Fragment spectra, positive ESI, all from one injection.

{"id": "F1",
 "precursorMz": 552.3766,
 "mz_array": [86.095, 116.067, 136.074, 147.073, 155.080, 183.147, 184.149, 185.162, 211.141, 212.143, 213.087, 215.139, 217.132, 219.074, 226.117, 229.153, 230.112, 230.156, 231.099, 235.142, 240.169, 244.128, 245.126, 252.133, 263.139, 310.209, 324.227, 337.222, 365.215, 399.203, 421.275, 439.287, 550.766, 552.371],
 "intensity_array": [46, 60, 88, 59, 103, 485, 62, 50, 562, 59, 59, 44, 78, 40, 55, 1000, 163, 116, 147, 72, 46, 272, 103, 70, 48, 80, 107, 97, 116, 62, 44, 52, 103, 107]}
Peaks explained: 244.128 C10H18N3O4+, 229.153 C11H21N2O3+. Ion C28H50N5O6+, likely [M+H]+ of C28H49N5O6; structure open. RT 293 s.
Structure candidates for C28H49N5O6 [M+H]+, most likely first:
- CCC(C)C(N)C(=O)N1CCCC1C(=O)NC(C(=O)N1CCCC1C(=O)NC(C(=O)O)C(C)CC)C(C)CC (in silico) (16%)
- CC(C)CC(N)C(=O)N1CCCC1C(=O)NC(CC(C)C)C(=O)N1CCCC1C(=O)NC(CC(C)C)C(=O)O (5%)
- something else (79%)

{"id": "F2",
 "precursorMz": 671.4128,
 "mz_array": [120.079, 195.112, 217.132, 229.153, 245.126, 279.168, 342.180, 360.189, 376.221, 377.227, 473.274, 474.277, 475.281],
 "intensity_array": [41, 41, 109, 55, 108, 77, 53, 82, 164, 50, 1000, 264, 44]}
Assigned ions: 473.274 C25H37N4O5+, 376.221 C20H30N3O4+, 217.132 C13H17N2O+. [M+H]+ of C35H54N6O7; a weak lead is CC(C)CC(NC(=O)C(Cc1ccccc1)NC(=O)C1CCCN1C(=O)C1CCCN1C(=O)C(NC(=O)C(N)C(C)C)C(C)C)C(=O)O or something close to it. RT 294 s.
Structure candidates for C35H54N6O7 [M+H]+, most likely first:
- CC(C)CC(NC(=O)C(Cc1ccccc1)NC(=O)C1CCCN1C(=O)C1CCCN1C(=O)C(NC(=O)C(N)C(C)C)C(C)C)C(=O)O (58%)
- CCC(C)C(NC(=O)C(Cc1ccccc1)NC(=O)C1CCCN1C(=O)C1CCCN1C(=O)C(NC(=O)C(N)C(C)C)C(C)C)C(=O)O (in silico) (5%)
- something else (37%)

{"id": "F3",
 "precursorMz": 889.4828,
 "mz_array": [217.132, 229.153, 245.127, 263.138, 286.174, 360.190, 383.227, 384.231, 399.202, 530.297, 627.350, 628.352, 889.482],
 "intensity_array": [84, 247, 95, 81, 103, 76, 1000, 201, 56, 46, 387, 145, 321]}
Peaks explained: 245.127 C14H17N2O2+, 229.153 C11H21N2O3+, 217.132 C13H17N2O+. [M+H]+ of C46H64N8O10; a weak lead is CCC(C)C(NC(=O)C1CCCN1C(=O)CNC(=O)C1CCCN1C(=O)C(Cc1ccccc1)NC(=O)C1CCCN1C(=O)C(Cc1ccc(O)cc1)NC(=O)C(N)C(C)C)C(=O)O or something close to it. Likely class: Carboxylic acids and derivatives. RT 295 s.
Structure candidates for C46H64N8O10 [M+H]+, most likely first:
- CCC(C)C(NC(=O)C1CCCN1C(=O)CNC(=O)C1CCCN1C(=O)C(Cc1ccccc1)NC(=O)C1CCCN1C(=O)C(Cc1ccc(O)cc1)NC(=O)C(N)C(C)C)C(=O)O (38%)
- something else (62%)

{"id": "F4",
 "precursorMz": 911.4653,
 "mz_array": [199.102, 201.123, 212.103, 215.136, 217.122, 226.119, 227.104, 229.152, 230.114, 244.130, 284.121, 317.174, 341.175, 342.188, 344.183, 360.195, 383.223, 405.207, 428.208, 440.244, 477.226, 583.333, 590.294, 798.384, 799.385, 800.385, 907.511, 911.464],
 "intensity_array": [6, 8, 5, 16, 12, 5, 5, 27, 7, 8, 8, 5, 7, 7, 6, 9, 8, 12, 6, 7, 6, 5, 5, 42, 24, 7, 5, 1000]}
Ion C46H64N8NaO10+, likely [M+Na]+ of C46H64N8O10; structure open. Likely class: Carboxylic acids and derivatives. Another ion of the same compound would help confirm this. RT 302 s.

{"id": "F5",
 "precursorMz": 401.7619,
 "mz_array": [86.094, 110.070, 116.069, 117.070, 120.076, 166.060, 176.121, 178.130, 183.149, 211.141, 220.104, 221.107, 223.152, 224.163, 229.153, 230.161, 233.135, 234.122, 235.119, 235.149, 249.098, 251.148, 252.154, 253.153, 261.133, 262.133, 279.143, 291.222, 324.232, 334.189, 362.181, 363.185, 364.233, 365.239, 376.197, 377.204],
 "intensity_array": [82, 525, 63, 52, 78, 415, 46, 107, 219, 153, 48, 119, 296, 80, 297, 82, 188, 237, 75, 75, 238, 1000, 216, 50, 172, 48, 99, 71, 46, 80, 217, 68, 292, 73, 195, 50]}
Small ions: 117.070 C9H9+, 116.069 C5H10NO2+. RT 303 s.

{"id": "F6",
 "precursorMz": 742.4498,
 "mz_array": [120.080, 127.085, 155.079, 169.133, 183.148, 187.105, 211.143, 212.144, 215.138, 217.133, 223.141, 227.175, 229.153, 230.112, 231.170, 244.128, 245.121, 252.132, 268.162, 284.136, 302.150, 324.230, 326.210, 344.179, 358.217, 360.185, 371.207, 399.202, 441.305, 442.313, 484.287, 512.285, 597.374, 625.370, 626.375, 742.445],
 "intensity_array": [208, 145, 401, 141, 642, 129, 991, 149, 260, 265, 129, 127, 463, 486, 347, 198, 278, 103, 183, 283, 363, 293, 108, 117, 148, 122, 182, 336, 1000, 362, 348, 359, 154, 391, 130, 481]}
Fragment formulas: 229.153 C11H21N2O3+, 211.143 C11H19N2O2+, 183.148 C10H19N2O+. [M+H]+ of C38H59N7O8; a weak lead is CCC(C)C(NC(=O)C(NC(=O)C1CCCN1C(=O)C(Cc1ccccc1)NC(=O)C1CCCN1C(=O)CN)C(C)CC)C(=O)NC(C(=O)O)C(C)C or something close to it. RT 313 s.
Structure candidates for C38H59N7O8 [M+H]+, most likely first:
- CCC(C)C(NC(=O)C(NC(=O)C1CCCN1C(=O)C(Cc1ccccc1)NC(=O)C1CCCN1C(=O)CN)C(C)CC)C(=O)NC(C(=O)O)C(C)C (42%)
- CCC(C)C(NC(=O)C1CCCN1C(=O)C(Cc1ccccc1)NC(=O)C1CCCN1C(=O)CN)C(=O)NC(CC(C)C)C(=O)NC(C(=O)O)C(C)C (12%)
- something else (46%)

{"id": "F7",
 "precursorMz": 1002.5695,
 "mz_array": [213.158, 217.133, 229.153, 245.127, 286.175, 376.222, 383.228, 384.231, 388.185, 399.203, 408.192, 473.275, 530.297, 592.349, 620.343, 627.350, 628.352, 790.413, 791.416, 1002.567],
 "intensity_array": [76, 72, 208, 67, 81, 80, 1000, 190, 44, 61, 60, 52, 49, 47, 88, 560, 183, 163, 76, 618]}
Fragment formulas: 229.153 C11H21N2O3+, 213.158 C11H21N2O2+. Ion C52H76N9O11+, likely [M+H]+ of C52H75N9O11; structure open. RT 314 s.

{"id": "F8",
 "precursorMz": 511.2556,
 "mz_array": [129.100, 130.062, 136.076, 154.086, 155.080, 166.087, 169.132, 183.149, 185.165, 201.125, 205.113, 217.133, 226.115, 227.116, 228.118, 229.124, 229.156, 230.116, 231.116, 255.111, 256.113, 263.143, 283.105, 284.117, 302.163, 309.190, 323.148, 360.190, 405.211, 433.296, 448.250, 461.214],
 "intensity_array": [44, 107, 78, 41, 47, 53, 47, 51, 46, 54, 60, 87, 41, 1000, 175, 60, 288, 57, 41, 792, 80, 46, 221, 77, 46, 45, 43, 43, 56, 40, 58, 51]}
Ion C27H35N4O6+, likely [M+H]+ of C27H34N4O6; structure open. This scan alone may not settle the call. RT 328 s.

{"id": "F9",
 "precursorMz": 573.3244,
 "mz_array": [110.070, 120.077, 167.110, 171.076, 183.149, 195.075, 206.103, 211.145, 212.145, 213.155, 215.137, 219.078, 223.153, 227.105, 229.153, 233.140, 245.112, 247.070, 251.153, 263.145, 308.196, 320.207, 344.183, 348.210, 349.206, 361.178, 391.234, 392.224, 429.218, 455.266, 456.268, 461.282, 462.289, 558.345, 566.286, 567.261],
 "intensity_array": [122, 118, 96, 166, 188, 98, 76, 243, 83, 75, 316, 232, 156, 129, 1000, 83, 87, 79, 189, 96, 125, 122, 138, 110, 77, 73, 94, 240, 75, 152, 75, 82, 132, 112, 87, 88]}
Tentative composition C25H45N6O9+. This spectrum alone may not be enough to confirm it. RT 333 s.

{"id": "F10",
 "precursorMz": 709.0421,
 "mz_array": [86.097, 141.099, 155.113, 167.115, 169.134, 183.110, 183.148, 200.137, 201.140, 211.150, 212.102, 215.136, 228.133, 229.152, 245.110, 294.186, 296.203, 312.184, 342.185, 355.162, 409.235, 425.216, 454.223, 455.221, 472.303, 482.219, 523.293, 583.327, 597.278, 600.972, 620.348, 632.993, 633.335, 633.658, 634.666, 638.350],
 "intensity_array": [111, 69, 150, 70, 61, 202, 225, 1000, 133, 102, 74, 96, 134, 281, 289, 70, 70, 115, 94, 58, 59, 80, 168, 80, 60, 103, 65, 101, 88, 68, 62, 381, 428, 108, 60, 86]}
Small ions: 169.134 C9H17N2O+, 86.097 C5H12N+. RT 338 s.

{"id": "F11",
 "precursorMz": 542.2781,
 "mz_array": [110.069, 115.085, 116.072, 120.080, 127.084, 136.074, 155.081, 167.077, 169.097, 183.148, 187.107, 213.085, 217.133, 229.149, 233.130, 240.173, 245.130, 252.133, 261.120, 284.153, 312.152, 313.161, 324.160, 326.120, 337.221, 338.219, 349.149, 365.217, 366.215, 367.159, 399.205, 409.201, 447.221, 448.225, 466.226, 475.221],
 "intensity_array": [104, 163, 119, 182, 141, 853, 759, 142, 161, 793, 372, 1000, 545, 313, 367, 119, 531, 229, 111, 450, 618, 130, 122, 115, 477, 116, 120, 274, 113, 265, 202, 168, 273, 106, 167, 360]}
Small ions: 120.080 C8H10N+, 115.085 C5H11N2O+. RT 354 s.

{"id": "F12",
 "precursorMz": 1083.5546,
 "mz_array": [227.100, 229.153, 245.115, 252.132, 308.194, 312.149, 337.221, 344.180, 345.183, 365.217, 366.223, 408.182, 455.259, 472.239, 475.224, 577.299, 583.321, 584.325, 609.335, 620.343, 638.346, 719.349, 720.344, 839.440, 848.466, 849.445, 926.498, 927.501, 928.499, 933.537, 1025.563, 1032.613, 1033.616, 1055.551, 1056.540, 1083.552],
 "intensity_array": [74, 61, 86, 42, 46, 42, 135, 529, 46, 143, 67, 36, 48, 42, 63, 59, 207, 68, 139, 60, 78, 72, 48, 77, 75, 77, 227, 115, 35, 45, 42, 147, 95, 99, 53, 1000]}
Losses from the precursor: HCN to 1056.540, CO to 1055.551. RT 355 s.

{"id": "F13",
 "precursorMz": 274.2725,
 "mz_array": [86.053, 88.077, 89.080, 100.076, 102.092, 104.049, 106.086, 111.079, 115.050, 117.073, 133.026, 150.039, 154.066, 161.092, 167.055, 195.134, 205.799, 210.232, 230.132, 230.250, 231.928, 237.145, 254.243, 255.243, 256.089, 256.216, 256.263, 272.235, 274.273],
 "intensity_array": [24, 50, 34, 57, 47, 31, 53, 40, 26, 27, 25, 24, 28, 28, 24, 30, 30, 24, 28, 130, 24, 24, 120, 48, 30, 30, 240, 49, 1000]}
Fragment formulas: 256.263 C16H34NO+, 111.079 C7H11O+, 106.086 C4H12NO2+, 102.092 C5H12NO+, 100.076 C5H10NO+. Tentative composition C16H36NO2+. RT 362 s.

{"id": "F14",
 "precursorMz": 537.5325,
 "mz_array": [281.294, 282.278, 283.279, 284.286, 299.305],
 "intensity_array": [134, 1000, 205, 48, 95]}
Fragment formulas: 299.305 C18H39N2O+, 282.278 C18H36NO+, 281.294 C18H37N2+. [M+H]+ of C34H68N2O2; a weak lead is N-[2-(hexadecanoylamino)ethyl]hexadecanamide, CCCCCCCCCCCCCCCC(=O)NCCNC(=O)CCCCCCCCCCCCCCC or something close to it. Likely class: Fatty Acyls. RT 385 s.
Structure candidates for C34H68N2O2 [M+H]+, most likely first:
- N-[2-(hexadecanoylamino)ethyl]hexadecanamide, CCCCCCCCCCCCCCCC(=O)NCCNC(=O)CCCCCCCCCCCCCCC (67%)
- something else (33%)

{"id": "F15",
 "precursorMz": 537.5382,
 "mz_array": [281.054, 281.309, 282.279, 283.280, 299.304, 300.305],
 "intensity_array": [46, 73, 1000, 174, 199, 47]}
Assigned ions: 299.304 C18H39N2O+, 282.279 C18H36NO+. [M+H]+ of C34H68N2O2; a weak lead is N-[2-(hexadecanoylamino)ethyl]hexadecanamide, CCCCCCCCCCCCCCCC(=O)NCCNC(=O)CCCCCCCCCCCCCCC or something close to it. RT 387 s.
Structure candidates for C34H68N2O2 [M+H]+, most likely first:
- N-[2-(hexadecanoylamino)ethyl]hexadecanamide, CCCCCCCCCCCCCCCC(=O)NCCNC(=O)CCCCCCCCCCCCCCC (69%)
- something else (31%)

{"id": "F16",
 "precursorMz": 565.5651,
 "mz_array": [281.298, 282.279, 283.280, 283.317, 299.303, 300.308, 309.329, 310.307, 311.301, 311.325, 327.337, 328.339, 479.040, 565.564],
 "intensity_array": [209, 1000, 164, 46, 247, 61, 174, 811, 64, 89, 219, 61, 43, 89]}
Main product ions: 310.307 C20H40NO+, 282.279 C18H36NO+. [M+H]+ of C36H72N2O2; probably N-[2-(hexadecanoylamino)ethyl]octadecanamide, CCCCCCCCCCCCCCCCCC(=O)NCCNC(=O)CCCCCCCCCCCCCCC or a near isomer. RT 388 s.
Structure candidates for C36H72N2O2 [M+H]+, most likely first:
- N-[2-(hexadecanoylamino)ethyl]octadecanamide, CCCCCCCCCCCCCCCCCC(=O)NCCNC(=O)CCCCCCCCCCCCCCC (72%)
- something else (28%)

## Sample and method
Species: Staphylococcus aureus
MS platform: impact
Method: positive polarity, MS2
Time: 3.5 h
Medium: CA-MHB
Strain: LAC
Title: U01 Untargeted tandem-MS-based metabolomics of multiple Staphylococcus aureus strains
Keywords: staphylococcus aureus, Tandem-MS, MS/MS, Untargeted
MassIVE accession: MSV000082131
